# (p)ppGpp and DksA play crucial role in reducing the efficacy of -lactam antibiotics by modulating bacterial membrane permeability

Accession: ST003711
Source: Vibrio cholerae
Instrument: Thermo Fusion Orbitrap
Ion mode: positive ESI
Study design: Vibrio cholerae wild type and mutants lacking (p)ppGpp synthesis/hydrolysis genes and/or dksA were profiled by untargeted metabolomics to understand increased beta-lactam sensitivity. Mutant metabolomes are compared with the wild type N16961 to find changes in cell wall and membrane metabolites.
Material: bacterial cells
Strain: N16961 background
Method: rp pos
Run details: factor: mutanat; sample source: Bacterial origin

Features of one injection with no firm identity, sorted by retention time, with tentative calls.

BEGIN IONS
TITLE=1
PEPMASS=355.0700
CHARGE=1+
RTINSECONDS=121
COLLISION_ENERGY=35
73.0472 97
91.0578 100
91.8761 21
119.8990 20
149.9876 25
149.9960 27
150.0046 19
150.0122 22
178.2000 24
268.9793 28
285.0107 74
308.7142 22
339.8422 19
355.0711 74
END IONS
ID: Likely siloxane background ion. A better scan would help confirm this. (p = 0.93)

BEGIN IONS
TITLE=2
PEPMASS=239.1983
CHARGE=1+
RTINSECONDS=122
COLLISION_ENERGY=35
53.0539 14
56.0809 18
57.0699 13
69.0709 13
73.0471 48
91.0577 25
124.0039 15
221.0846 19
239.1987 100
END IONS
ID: Likely siloxane background ion. (p = 0.95)

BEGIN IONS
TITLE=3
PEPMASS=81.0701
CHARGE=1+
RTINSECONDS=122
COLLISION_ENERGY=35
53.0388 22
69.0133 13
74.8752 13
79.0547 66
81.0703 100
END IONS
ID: Ion formula C6H9+; adduct and structure open.

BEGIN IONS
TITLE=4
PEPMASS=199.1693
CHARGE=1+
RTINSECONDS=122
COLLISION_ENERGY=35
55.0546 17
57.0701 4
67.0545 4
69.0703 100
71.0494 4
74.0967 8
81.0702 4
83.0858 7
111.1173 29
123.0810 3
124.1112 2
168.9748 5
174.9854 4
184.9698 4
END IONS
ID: C12H23O2+; most likely C12H22O2 as [M+H]+. No structure assigned. (p = 0.87).
Peak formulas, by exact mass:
  111.1173 C8H15+ (C4H8O2 lost)
  83.0858 C6H11+
  71.0494 C4H7O+
  69.0703 C5H9+
  55.0546 C4H7+

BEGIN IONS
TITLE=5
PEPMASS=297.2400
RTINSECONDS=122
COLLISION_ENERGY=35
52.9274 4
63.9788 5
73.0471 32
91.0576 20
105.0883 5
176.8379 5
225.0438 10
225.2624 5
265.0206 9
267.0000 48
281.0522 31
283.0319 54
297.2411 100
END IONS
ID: Ion formula C16H34NaO3+; adduct and structure open. This ion alone may not settle the call. Some main peaks are unassigned, so the spectrum may be mixed. The spectrum may be mixed.

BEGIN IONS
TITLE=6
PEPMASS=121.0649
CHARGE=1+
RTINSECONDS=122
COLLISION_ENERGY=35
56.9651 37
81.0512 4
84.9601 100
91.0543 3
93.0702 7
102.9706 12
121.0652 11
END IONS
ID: Ion formula probably C8H9O+. This spectrum alone may not be enough to confirm it. Some main peaks are unassigned, so the spectrum may be mixed. The spectrum may be mixed.

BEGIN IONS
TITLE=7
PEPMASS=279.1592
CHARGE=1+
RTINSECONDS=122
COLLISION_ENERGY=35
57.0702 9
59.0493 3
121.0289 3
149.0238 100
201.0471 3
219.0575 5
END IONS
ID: Likely Dibutyl phthalate, CCCCOC(=O)c1ccccc1C(=O)OCCCC or a close isomer (C16H22O4, [M+H]+). Class: Benzene and substituted derivatives. (p = 0.82).
Peak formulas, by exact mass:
  149.0238 C8H5O3+
  57.0702 C4H9+
Chance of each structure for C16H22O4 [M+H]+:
  Dibutyl phthalate, CCCCOC(=O)c1ccccc1C(=O)OCCCC (82%)
  Diisobutyl phthalate, CC(C)COC(=O)c1ccccc1C(=O)OCC(C)C (6%)
  something else (12%)

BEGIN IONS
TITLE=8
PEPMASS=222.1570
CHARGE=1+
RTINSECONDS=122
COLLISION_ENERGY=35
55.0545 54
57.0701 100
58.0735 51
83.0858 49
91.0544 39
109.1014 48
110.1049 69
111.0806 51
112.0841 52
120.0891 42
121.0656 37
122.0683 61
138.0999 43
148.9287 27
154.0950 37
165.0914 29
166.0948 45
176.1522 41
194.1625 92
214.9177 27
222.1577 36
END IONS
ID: Ion formula C14H21O2+; adduct and structure open. The selected precursor is its M+1 isotope peak.

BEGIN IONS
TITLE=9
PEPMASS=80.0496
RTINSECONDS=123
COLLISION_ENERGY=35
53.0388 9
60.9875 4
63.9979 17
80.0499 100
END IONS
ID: Ion formula probably C5H6N+. A better scan would help confirm this.

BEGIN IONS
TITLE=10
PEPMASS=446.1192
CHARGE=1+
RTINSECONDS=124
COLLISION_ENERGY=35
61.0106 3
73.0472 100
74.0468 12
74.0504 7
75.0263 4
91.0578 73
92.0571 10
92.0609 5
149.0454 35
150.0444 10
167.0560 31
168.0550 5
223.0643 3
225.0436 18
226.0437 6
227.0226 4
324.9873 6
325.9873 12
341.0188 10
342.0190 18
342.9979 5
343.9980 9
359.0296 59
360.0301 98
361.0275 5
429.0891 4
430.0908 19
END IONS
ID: Likely siloxane background ion. (p = 0.95)

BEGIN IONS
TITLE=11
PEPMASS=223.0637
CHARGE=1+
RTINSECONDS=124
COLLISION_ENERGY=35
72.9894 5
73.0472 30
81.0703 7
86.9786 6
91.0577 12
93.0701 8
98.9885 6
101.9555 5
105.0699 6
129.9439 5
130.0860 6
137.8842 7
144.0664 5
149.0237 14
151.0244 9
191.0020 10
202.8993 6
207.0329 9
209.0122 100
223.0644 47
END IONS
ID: Likely metal adduct ion. (p = 0.55)

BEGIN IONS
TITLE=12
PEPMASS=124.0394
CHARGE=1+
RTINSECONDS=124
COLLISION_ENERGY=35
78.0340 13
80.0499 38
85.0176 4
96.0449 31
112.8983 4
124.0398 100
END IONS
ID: [M+H]+ of C6H5NO2; a weak lead is nicotinic acid, O=C(O)c1cccnc1 or something close to it. Class: Pyridines and derivatives. (p = 0.68).
Peak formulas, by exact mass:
  124.0398 C6H6NO2+ (precursor)
  96.0449 C5H6NO+ (CO lost)
  80.0499 C5H6N+ (CO2 lost)
  78.0340 C5H4N+ (CH2O2 lost)
Chance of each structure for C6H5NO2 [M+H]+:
  nicotinic acid, O=C(O)c1cccnc1 (50%)
  Isonicotinic acid, O=C(O)c1ccncc1 (14%)
  something else (36%)

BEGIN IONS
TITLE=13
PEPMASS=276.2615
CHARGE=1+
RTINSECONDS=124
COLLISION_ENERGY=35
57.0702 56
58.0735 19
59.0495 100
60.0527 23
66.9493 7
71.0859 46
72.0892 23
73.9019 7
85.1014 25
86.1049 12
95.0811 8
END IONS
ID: C16H35O3+; most likely C16H34O3 as [M+H]+. No structure assigned. The selected precursor is its M+1 isotope peak. (p = 0.92)

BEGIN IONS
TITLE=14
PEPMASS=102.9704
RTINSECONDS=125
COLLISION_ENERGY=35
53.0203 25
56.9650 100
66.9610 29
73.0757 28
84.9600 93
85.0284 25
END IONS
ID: Likely inorganic or metal-containing ion. (p = 0.65)

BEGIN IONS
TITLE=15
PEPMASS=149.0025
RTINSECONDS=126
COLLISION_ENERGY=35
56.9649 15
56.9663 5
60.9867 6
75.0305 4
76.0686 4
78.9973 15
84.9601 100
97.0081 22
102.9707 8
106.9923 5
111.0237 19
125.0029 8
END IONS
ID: Reads as calcium adduct ion (CaC5H5N2O+). (p = 0.70) The spectrum may be mixed.
